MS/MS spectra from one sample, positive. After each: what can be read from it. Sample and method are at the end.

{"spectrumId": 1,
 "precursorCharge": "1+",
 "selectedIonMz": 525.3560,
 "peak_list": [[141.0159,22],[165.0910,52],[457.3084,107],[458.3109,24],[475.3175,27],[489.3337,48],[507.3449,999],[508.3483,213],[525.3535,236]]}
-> Formula: undetermined. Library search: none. tR 10.5 min.

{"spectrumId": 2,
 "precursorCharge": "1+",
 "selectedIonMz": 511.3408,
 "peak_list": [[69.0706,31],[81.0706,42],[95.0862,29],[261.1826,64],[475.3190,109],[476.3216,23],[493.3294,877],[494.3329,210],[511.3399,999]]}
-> Formula: undetermined. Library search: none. tR 10.6 min.

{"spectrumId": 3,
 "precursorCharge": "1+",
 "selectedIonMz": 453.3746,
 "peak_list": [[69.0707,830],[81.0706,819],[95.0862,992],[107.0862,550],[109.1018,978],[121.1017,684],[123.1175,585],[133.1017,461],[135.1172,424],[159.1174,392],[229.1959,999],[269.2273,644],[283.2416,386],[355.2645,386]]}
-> Fragments with one fitting formula: 123.1175 C9H15+, 109.1018 C8H13+, 107.0862 C8H11+, 95.0862 C7H11+. Formula: undetermined. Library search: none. tR 10.6 min.

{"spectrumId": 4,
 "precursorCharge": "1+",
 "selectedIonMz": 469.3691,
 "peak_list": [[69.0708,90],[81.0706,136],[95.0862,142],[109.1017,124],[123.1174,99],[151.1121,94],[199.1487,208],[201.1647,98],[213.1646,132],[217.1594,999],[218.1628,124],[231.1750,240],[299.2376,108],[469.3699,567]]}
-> Fragments with one fitting formula: 151.1121 C10H15O+, 123.1174 C9H15+, 109.1017 C8H13+, 95.0862 C7H11+. Formula: undetermined. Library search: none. tR 10.6 min.

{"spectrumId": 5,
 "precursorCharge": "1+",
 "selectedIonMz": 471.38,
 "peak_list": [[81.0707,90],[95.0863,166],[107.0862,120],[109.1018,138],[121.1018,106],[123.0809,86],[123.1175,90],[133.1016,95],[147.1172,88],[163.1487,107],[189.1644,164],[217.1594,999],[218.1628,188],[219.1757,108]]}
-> Fragments with one fitting formula: 163.1487 C12H19+, 123.1175 C9H15+, 123.0809 C8H11O+, 109.1018 C8H13+, 107.0862 C8H11+, 95.0863 C7H11+. Formula: undetermined. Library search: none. tR 10.6 min.

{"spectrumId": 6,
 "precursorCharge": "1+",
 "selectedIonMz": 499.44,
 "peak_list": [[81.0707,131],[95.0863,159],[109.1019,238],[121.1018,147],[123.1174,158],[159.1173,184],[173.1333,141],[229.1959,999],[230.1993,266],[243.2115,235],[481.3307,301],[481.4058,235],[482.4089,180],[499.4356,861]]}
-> Fragments with one fitting formula: 173.1333 C13H17+, 123.1174 C9H15+, 109.1019 C8H13+. Formula: undetermined. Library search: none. tR 10.6 min.

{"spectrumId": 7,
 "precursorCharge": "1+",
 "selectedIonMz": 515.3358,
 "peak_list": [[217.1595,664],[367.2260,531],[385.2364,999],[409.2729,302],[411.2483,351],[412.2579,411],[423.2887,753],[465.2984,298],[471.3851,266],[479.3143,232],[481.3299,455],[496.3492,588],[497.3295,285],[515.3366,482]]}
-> Formula: undetermined. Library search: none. tR 10.6 min.

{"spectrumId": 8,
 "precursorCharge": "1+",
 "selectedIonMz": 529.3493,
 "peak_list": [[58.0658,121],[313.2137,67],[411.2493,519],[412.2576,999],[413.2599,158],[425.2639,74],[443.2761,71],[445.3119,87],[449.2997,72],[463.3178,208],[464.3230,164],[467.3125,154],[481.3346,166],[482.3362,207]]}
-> Fragments with one fitting formula: 58.0658 C3H8N+. Formula: undetermined. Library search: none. tR 10.7 min.

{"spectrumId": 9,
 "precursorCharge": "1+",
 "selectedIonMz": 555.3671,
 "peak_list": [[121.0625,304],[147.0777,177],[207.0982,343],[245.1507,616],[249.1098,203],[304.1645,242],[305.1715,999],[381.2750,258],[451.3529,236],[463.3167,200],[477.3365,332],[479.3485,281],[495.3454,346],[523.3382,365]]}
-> Formula: undetermined. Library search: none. tR 10.8 min.

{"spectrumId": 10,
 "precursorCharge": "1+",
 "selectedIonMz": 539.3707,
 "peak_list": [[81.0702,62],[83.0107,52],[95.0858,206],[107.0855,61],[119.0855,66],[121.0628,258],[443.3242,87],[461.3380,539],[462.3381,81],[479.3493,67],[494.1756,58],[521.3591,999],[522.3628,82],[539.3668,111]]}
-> Fragments with one fitting formula: 119.0855 C9H11+, 107.0855 C8H11+, 95.0858 C7H11+, 81.0702 C6H9+. Formula: undetermined. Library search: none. tR 10.8 min.

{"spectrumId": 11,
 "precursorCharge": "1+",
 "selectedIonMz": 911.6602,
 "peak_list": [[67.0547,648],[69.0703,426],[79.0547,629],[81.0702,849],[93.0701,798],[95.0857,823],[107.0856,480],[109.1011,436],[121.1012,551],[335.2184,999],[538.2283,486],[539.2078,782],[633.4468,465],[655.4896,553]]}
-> Fragments with one fitting formula: 109.1011 C8H13+, 107.0856 C8H11+, 95.0857 C7H11+, 93.0701 C7H9+, 81.0702 C6H9+, 79.0547 C6H7+, 69.0703 C5H9+, 67.0547 C5H7+. Formula: undetermined. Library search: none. tR 10.8 min.

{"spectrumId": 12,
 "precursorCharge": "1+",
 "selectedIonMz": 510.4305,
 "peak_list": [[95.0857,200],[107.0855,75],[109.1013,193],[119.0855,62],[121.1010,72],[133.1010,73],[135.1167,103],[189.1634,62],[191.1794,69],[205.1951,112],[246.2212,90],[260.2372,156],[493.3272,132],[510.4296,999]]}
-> Fragments with one fitting formula: 119.0855 C9H11+, 109.1013 C8H13+, 107.0855 C8H11+, 95.0857 C7H11+. Formula: undetermined. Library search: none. tR 10.8 min.

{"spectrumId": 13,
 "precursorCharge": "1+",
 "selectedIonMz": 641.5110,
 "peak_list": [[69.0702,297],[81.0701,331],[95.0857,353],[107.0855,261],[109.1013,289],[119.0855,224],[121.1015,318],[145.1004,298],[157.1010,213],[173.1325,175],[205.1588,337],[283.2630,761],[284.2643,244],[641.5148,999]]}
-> Fragments with one fitting formula: 173.1325 C13H17+, 157.1010 C12H13+, 119.0855 C9H11+, 109.1013 C8H13+, 107.0855 C8H11+, 95.0857 C7H11+, 81.0701 C6H9+, 69.0702 C5H9+. Formula: undetermined. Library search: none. tR 10.8 min.

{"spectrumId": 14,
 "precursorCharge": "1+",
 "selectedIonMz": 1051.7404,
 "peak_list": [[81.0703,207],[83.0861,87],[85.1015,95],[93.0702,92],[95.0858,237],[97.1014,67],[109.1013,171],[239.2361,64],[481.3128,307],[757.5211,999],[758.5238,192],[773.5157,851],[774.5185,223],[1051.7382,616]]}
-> Fragments with one fitting formula: 109.1013 C8H13+, 97.1014 C7H13+, 95.0858 C7H11+, 93.0702 C7H9+, 85.1015 C6H13+, 83.0861 C6H11+, 81.0703 C6H9+. Formula: undetermined. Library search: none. tR 10.8 min.

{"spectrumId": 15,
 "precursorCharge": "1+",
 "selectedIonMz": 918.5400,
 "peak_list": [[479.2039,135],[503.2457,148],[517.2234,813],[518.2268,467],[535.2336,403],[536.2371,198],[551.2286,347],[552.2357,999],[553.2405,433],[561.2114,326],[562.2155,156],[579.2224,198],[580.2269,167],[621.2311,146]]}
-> Formula: undetermined. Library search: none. tR 10.9 min.

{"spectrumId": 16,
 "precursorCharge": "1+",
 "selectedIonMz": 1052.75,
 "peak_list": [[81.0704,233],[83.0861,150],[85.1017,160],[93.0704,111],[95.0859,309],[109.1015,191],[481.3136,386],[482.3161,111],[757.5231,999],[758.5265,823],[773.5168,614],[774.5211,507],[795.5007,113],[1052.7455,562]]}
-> Fragments with one fitting formula: 109.1015 C8H13+, 95.0859 C7H11+, 93.0704 C7H9+, 85.1017 C6H13+, 83.0861 C6H11+, 81.0704 C6H9+. Formula: undetermined. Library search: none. tR 10.9 min.

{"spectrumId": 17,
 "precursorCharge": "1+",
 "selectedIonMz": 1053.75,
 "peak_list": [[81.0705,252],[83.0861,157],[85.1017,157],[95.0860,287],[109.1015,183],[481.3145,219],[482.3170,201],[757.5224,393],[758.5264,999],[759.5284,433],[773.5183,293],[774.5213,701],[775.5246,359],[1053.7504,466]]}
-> Fragments with one fitting formula: 109.1015 C8H13+, 95.0860 C7H11+, 85.1017 C6H13+, 83.0861 C6H11+, 81.0705 C6H9+. Formula: undetermined. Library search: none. tR 11.0 min.

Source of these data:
Organism: Euphorbiaceae
Acquired on: Q-Exactive Plus
Study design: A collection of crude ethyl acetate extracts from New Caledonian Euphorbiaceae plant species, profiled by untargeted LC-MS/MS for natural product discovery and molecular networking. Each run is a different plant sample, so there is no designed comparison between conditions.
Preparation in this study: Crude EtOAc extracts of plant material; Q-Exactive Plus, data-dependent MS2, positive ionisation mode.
Sample metadata: setting: New Caledonia; extract: ethyl acetate; material: plant crude extract; method: Q-Exactive Plus, ddMS2, positive mode
Data set: New Caledonian Euphorbiaceae part1
Keywords: euphorbiaceae, new-caledonia
